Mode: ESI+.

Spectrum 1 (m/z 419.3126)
{57.0723, 5}; {71.0864, 11} [C5H11+]; {85.1022, 9} [C6H13+]; {88.1144, 8}; {127.1481, 9} [C9H19+]; {149.0230, 63} [C8H5O3+]; {167.0383, 5}; {275.1660, 19} [C17H23O3+]; {293.1757, 13} [C17H25O4+]; {315.1901, 4}; {318.1903, 5}; {337.1317, 5}; {358.9430, 6}; {359.0334, 4}; {384.3206, 9}; {401.2194, 4}; {402.3391, 6}; {419.3148, 100} [C26H43O4+ precursor]
Annotation?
[M+H]+ of C26H42O4; a weak lead is Diisononyl phthalate, CC(C)CCCCCCOC(=O)c1ccccc1C(=O)OCCCCCCC(C)C or something close to it. Class: Benzene and substituted derivatives. This scan alone may not settle the call. (p = 0.67). tR 17.2 min.
Candidates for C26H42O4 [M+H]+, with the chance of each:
0.67 Diisononyl phthalate, CC(C)CCCCCCOC(=O)c1ccccc1C(=O)OCCCCCCC(C)C
0.06 Bis(3,5,5-trimethylhexyl) phthalate, CC(CCOC(=O)c1ccccc1C(=O)OCCC(C)CC(C)(C)C)CC(C)(C)C
0.27 other

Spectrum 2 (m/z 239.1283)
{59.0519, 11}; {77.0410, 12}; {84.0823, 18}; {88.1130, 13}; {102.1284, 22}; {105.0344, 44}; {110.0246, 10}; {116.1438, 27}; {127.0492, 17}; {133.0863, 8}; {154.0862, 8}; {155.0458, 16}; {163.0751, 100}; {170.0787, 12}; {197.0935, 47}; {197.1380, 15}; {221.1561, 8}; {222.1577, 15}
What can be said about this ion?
Fragments with one fitting formula: 102.1284 C6H16N+, 88.1130 C5H14N+. No confident formula. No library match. tR 17.4 min.

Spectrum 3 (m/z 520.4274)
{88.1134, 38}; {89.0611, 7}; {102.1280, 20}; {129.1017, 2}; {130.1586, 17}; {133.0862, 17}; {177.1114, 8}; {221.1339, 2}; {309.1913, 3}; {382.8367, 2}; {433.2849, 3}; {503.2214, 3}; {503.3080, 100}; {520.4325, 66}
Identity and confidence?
Fragments with one fitting formula: 130.1586 C8H20N+, 102.1280 C6H16N+. No confident formula. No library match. tR 17.7 min.

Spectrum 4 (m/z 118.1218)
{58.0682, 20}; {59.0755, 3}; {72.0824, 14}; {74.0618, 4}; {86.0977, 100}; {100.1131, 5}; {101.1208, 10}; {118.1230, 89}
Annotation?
Best ion formula, uncertain: C6H16NO+. Another ion of the same compound would help confirm this. tR 17.8 min.

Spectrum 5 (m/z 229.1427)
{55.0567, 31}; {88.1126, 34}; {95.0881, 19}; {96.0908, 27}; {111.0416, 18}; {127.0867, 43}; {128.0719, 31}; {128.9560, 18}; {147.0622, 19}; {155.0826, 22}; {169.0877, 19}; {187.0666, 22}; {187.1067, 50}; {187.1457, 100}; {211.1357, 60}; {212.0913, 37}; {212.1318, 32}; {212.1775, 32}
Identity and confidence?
Fragments with one fitting formula: 88.1126 C5H14N+. No confident formula. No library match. tR 17.8 min.

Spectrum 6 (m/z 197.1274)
{88.1115, 11} [C5H14N+]; {95.0870, 5}; {97.0649, 8} [C6H9O+]; {112.0478, 5}; {113.0349, 54} [C4H5N2O2+ (C6H12 lost)]; {113.0763, 4}; {137.1030, 8}; {138.0870, 7}; {141.0913, 11} [C8H13O2+ (C2H4N2 lost)]; {155.0429, 6}; {155.0821, 58} [C7H11N2O2+ (C3H6 lost)]; {155.1197, 9}; {179.0618, 6}; {179.0842, 7}; {179.1195, 8}; {179.1459, 6}; {180.0998, 7}; {197.1274, 100} [C10H17N2O2+ precursor]
Best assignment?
Best ion formula, uncertain: C10H17N2O2+. (p = 0.52). tR 17.9 min.

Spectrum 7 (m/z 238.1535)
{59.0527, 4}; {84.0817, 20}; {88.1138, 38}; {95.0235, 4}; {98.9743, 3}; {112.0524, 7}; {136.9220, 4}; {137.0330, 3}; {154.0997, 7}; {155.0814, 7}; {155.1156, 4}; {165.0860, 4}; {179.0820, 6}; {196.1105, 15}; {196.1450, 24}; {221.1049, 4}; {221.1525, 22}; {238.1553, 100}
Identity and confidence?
Fragments with one fitting formula: 95.0235 C4H3N2O+, 84.0817 C5H10N+. Commonly read as 84.0817 (lysine or pipecolate immonium), though other structures fit. No confident formula. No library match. tR 17.9 min.

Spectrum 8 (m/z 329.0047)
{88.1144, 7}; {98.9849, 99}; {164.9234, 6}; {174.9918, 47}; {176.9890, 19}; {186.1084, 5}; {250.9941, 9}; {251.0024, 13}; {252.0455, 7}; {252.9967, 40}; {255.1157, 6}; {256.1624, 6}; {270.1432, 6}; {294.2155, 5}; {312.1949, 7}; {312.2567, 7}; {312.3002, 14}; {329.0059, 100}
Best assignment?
Ranked ion formulas (unconfirmed): C7H15KO10P+ (score 0.10, explains 44%). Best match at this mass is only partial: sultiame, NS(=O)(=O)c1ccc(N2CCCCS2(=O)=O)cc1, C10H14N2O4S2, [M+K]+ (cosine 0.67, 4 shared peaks). tR 17.9 min.

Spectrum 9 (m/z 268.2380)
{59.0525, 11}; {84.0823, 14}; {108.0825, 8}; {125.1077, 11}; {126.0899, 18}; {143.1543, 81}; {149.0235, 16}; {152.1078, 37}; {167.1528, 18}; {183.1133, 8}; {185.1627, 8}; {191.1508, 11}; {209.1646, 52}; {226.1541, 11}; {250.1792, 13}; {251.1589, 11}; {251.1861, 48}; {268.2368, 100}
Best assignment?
Neutral losses: C3H9N to 209.1646. Fragments with one fitting formula: 152.1078 C9H14NO+, 143.1543 C8H19N2+, 125.1077 C7H13N2+. No confident formula. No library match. tR 18.0 min.

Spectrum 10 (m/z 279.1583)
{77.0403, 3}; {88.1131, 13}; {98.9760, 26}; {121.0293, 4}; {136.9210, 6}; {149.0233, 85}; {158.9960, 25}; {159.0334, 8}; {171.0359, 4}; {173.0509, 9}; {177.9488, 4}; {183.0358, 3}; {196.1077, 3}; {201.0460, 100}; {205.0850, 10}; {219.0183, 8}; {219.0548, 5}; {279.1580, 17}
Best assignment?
Probably not a sample metabolite as such: calcium adduct ion, CaC10H27N2O4+. (p = 0.73). tR 18.0 min.

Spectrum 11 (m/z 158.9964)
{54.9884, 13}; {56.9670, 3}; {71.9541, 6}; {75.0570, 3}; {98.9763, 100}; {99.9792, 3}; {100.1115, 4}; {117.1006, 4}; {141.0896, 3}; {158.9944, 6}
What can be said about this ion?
Reads as inorganic or metal-containing ion. (p = 0.80). tR 18.4 min.

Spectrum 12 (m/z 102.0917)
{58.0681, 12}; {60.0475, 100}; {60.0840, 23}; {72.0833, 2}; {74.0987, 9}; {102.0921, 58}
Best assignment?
Best ion formula, uncertain: C5H12NO+. tR 19.8 min.

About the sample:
Organism: Homo sapiens
Clinical group: Sudden Infant Death Syndrome
Material: postmortem serum
Method: positive mode
Title: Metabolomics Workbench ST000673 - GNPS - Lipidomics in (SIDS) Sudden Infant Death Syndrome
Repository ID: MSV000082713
